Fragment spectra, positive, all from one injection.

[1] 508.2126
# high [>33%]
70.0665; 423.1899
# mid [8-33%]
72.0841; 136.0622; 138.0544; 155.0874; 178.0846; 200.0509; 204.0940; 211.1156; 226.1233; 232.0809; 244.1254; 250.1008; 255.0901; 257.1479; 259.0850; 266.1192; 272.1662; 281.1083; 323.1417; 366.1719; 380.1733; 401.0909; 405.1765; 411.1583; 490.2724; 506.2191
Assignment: Fragments with one fitting formula: 155.0874 C12H11+, 70.0665 C4H8N+. The spectrum may be mixed. Eluted at 391 s.

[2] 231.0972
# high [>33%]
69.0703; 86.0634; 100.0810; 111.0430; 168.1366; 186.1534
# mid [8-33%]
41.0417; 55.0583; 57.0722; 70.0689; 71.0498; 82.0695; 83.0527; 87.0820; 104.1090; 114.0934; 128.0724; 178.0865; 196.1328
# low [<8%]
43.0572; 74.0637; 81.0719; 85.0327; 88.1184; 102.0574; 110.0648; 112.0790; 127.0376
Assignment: Fragments with one fitting formula: 104.1090 C5H14NO+, 102.0574 C4H8NO2+, 69.0703 C5H9+. Eluted at 392 s.

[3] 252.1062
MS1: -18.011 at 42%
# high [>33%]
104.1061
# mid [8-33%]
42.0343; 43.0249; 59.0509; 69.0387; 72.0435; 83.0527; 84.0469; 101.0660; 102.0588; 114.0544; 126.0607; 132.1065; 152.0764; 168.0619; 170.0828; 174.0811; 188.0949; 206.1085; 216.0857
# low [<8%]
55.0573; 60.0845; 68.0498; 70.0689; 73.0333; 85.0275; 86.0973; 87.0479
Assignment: Best ion formula, uncertain: C9H18NO7+. Eluted at 392 s.

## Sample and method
Source: Haliotis discus hannai
Mass spectrometer: ABI Sciex 5600 TripleTOF
This injection: acclimation: 30 °C for 62 days; material: hepatopancreas; treatment: 31 °C acute heat for 3 hours; method: positive ion mode, HILIC; chromatography: HILIC; Acquity UPLC BEH Amide (100 x 2.1mm, 1.7µm); heat exposure: group H exposure to 31°C for 3hours
Dataset: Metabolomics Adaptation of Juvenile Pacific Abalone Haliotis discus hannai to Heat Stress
